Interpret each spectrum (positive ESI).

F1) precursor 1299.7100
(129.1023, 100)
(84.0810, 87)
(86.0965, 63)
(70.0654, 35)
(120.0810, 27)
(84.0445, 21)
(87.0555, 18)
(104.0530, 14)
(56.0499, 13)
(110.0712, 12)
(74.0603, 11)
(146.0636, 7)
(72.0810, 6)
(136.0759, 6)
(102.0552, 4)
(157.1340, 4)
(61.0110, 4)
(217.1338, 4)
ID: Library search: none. No formula scored well. Fragments with one fitting formula: 136.0759 C8H10NO+, 129.1023 C6H13N2O+, 120.0810 C8H10N+, 110.0712 C5H8N3+, 87.0555 C3H7N2O+, 86.0965 C5H12N+, 84.0810 C5H10N+, 84.0445 C4H6NO+, 74.0603 C3H8NO+, 72.0810 C4H10N+, 70.0654 C4H8N+, 56.0499 C3H6N+. Commonly read as 120.0810 (phenylalanine immonium), 86.0965 (leucine or isoleucine immonium), 84.0810 (lysine or pipecolate immonium), though other structures fit. tR 262 s.

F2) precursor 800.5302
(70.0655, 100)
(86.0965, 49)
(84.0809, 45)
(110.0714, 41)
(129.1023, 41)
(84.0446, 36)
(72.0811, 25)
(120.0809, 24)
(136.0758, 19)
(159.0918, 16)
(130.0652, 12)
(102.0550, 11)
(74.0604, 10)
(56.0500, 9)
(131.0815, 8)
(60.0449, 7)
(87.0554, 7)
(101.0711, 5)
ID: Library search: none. No formula scored well. Fragments with one fitting formula: 159.0918 C10H11N2+, 136.0758 C8H10NO+, 131.0815 C5H11N2O2+, 130.0652 C9H8N+, 129.1023 C6H13N2O+, 120.0809 C8H10N+, 110.0714 C5H8N3+, 102.0550 C4H8NO2+, 101.0711 C4H9N2O+, 87.0554 C3H7N2O+, 86.0965 C5H12N+, 84.0809 C5H10N+, 84.0446 C4H6NO+, 74.0604 C3H8NO+, 72.0811 C4H10N+, 70.0655 C4H8N+, 60.0449 C2H6NO+, 56.0500 C3H6N+. Commonly read as 159.0918 (tryptophan immonium), 136.0758 (tyrosine immonium), 120.0809 (phenylalanine immonium), though other structures fit. tR 268 s.

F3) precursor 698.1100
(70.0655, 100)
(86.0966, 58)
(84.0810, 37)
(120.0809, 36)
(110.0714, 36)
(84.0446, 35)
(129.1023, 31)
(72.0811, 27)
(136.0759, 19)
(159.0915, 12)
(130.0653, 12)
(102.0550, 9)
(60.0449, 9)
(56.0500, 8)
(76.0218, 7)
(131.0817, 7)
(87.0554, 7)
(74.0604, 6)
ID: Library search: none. Candidate ion formulas, none certain: C30H24N3O17+, score 0.57. If right, neutral C30H23N3O17, [M+H]+. If C30H24N3O17+: fragment formulas: 159.0915 C10H11N2+, 136.0759 C8H10NO+, 131.0817 C5H11N2O2+, 130.0653 C9H8N+, 120.0809 C8H10N+, 110.0714 C5H8N3+, 102.0550 C4H8NO2+, 87.0554 C3H7N2O+, 84.0810 C5H10N+, 84.0446 C4H6NO+, 74.0604 C3H8NO+, 72.0811 C4H10N+, 70.0655 C4H8N+, 60.0449 C2H6NO+, 56.0500 C3H6N+. tR 272 s.

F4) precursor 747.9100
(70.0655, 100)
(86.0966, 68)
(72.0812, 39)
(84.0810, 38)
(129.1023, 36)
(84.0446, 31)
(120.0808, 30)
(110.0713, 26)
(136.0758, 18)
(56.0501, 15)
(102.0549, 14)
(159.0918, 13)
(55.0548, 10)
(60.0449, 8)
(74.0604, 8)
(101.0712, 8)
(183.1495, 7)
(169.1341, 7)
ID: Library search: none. No formula scored well. Fragments with one fitting formula: 169.1341 C9H17N2O+, 159.0918 C10H11N2+, 136.0758 C8H10NO+, 129.1023 C6H13N2O+, 120.0808 C8H10N+, 110.0713 C5H8N3+, 102.0549 C4H8NO2+, 101.0712 C4H9N2O+, 86.0966 C5H12N+, 84.0810 C5H10N+, 84.0446 C4H6NO+, 74.0604 C3H8NO+, 72.0812 C4H10N+, 70.0655 C4H8N+, 60.0449 C2H6NO+, 56.0501 C3H6N+, 55.0548 C4H7+. Commonly read as 136.0758 (tyrosine immonium), 120.0808 (phenylalanine immonium), 110.0713 (histidine immonium), though other structures fit. tR 273 s.

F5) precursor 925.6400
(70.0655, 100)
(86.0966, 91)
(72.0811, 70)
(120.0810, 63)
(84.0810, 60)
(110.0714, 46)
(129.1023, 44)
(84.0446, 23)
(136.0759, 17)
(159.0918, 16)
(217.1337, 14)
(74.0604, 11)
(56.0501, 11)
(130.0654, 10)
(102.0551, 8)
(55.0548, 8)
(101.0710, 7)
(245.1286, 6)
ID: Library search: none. No formula scored well. Fragments with one fitting formula: 159.0918 C10H11N2+, 136.0759 C8H10NO+, 130.0654 C9H8N+, 129.1023 C6H13N2O+, 120.0810 C8H10N+, 110.0714 C5H8N3+, 102.0551 C4H8NO2+, 101.0710 C4H9N2O+, 86.0966 C5H12N+, 84.0810 C5H10N+, 84.0446 C4H6NO+, 74.0604 C3H8NO+, 72.0811 C4H10N+, 70.0655 C4H8N+, 56.0501 C3H6N+, 55.0548 C4H7+. Commonly read as 159.0918 (tryptophan immonium), 136.0759 (tyrosine immonium), 120.0810 (phenylalanine immonium), though other structures fit. tR 276 s.

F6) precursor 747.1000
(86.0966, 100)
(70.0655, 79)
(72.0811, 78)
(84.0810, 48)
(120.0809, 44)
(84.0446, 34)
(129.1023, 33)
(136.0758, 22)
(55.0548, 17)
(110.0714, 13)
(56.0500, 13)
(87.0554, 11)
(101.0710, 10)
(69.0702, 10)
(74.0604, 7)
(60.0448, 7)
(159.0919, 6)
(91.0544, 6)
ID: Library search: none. Candidate ion formulas, none certain: C27H27N2O23+, score 0.09. Fragments with one fitting formula: 159.0919 C10H11N2+, 136.0758 C8H10NO+, 129.1023 C6H13N2O+, 120.0809 C8H10N+, 110.0714 C5H8N3+, 101.0710 C4H9N2O+, 91.0544 C7H7+, 87.0554 C3H7N2O+, 86.0966 C5H12N+, 84.0810 C5H10N+, 84.0446 C4H6NO+, 74.0604 C3H8NO+, 72.0811 C4H10N+, 70.0655 C4H8N+, 69.0702 C5H9+, 60.0448 C2H6NO+, 56.0500 C3H6N+, 55.0548 C4H7+. Commonly read as 136.0758 (tyrosine immonium), 120.0809 (phenylalanine immonium), 86.0966 (leucine or isoleucine immonium), though other structures fit. tR 279 s.

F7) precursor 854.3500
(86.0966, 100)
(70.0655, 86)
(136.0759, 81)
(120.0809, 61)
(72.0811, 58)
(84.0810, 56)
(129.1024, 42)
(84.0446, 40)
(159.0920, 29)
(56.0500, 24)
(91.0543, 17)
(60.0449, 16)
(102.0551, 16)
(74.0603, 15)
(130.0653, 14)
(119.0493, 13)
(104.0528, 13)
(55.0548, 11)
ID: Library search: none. No formula scored well. Fragments with one fitting formula: 159.0920 C10H11N2+, 136.0759 C8H10NO+, 130.0653 C9H8N+, 129.1024 C6H13N2O+, 120.0809 C8H10N+, 102.0551 C4H8NO2+, 91.0543 C7H7+, 86.0966 C5H12N+, 84.0810 C5H10N+, 84.0446 C4H6NO+, 74.0603 C3H8NO+, 72.0811 C4H10N+, 70.0655 C4H8N+, 60.0449 C2H6NO+, 56.0500 C3H6N+, 55.0548 C4H7+. Commonly read as 159.0920 (tryptophan immonium), 136.0759 (tyrosine immonium), 120.0809 (phenylalanine immonium), though other structures fit. tR 284 s.

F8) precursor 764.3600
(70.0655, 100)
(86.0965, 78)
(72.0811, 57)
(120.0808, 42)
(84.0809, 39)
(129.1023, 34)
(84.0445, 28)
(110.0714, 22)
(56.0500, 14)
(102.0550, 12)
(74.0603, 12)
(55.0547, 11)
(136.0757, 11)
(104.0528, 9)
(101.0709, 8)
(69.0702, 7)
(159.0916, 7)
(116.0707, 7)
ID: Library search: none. No formula scored well. Fragments with one fitting formula: 159.0916 C10H11N2+, 136.0757 C8H10NO+, 129.1023 C6H13N2O+, 120.0808 C8H10N+, 116.0707 C5H10NO2+, 110.0714 C5H8N3+, 102.0550 C4H8NO2+, 101.0709 C4H9N2O+, 86.0965 C5H12N+, 84.0809 C5H10N+, 84.0445 C4H6NO+, 74.0603 C3H8NO+, 72.0811 C4H10N+, 70.0655 C4H8N+, 69.0702 C5H9+, 56.0500 C3H6N+, 55.0547 C4H7+. Commonly read as 120.0808 (phenylalanine immonium), 110.0714 (histidine immonium), 86.0965 (leucine or isoleucine immonium), though other structures fit. tR 297 s.

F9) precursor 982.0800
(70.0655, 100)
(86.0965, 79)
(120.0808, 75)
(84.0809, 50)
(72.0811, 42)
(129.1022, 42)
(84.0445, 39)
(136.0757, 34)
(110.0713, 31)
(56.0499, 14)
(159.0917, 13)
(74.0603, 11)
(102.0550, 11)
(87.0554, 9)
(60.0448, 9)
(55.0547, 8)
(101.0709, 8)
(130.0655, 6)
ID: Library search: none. No formula scored well. Fragments with one fitting formula: 159.0917 C10H11N2+, 136.0757 C8H10NO+, 130.0655 C9H8N+, 129.1022 C6H13N2O+, 120.0808 C8H10N+, 110.0713 C5H8N3+, 102.0550 C4H8NO2+, 101.0709 C4H9N2O+, 87.0554 C3H7N2O+, 86.0965 C5H12N+, 84.0809 C5H10N+, 84.0445 C4H6NO+, 74.0603 C3H8NO+, 72.0811 C4H10N+, 70.0655 C4H8N+, 60.0448 C2H6NO+, 56.0499 C3H6N+, 55.0547 C4H7+. Commonly read as 136.0757 (tyrosine immonium), 120.0808 (phenylalanine immonium), 110.0713 (histidine immonium), though other structures fit. tR 311 s.

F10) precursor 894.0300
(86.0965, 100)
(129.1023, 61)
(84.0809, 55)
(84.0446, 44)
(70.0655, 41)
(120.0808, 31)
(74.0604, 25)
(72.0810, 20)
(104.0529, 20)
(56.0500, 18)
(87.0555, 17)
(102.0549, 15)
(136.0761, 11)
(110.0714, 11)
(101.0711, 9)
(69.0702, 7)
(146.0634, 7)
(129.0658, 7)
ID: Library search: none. No formula scored well. Fragments with one fitting formula: 136.0761 C8H10NO+, 129.1023 C6H13N2O+, 129.0658 C5H9N2O2+, 120.0808 C8H10N+, 110.0714 C5H8N3+, 102.0549 C4H8NO2+, 101.0711 C4H9N2O+, 87.0555 C3H7N2O+, 86.0965 C5H12N+, 84.0809 C5H10N+, 84.0446 C4H6NO+, 74.0604 C3H8NO+, 72.0810 C4H10N+, 70.0655 C4H8N+, 69.0702 C5H9+, 56.0500 C3H6N+. Commonly read as 120.0808 (phenylalanine immonium), 86.0965 (leucine or isoleucine immonium), 84.0809 (lysine or pipecolate immonium), though other structures fit. tR 315 s.

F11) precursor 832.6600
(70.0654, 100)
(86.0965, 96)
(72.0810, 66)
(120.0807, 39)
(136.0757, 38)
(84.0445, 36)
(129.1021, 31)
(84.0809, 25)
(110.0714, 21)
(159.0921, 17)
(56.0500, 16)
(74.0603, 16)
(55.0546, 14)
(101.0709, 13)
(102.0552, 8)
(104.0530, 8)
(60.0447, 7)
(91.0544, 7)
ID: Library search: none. No formula scored well. Fragments with one fitting formula: 159.0921 C10H11N2+, 136.0757 C8H10NO+, 120.0807 C8H10N+, 110.0714 C5H8N3+, 102.0552 C4H8NO2+, 101.0709 C4H9N2O+, 91.0544 C7H7+, 86.0965 C5H12N+, 84.0809 C5H10N+, 84.0445 C4H6NO+, 74.0603 C3H8NO+, 72.0810 C4H10N+, 70.0654 C4H8N+, 60.0447 C2H6NO+, 56.0500 C3H6N+, 55.0546 C4H7+. Commonly read as 159.0921 (tryptophan immonium), 136.0757 (tyrosine immonium), 120.0807 (phenylalanine immonium), though other structures fit. tR 327 s.

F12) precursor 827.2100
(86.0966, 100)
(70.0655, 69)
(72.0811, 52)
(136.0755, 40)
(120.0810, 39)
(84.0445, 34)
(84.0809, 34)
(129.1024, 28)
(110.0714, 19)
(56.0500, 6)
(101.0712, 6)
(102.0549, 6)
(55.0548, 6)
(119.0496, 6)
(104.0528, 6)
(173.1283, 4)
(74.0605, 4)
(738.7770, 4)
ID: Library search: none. No formula scored well. Fragments with one fitting formula: 129.1024 C6H13N2O+, 120.0810 C8H10N+, 110.0714 C5H8N3+, 102.0549 C4H8NO2+, 101.0712 C4H9N2O+, 86.0966 C5H12N+, 84.0809 C5H10N+, 84.0445 C4H6NO+, 72.0811 C4H10N+, 70.0655 C4H8N+, 56.0500 C3H6N+, 55.0548 C4H7+. Commonly read as 120.0810 (phenylalanine immonium), 110.0714 (histidine immonium), 86.0966 (leucine or isoleucine immonium), though other structures fit. tR 337 s.

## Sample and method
Organism: Mus musculus
Instrument: Q Exactive
Method: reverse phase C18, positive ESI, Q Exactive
Extract: methanol-water (1:1)
Title: ABX 3D Mouse Plates 1-16
Accession: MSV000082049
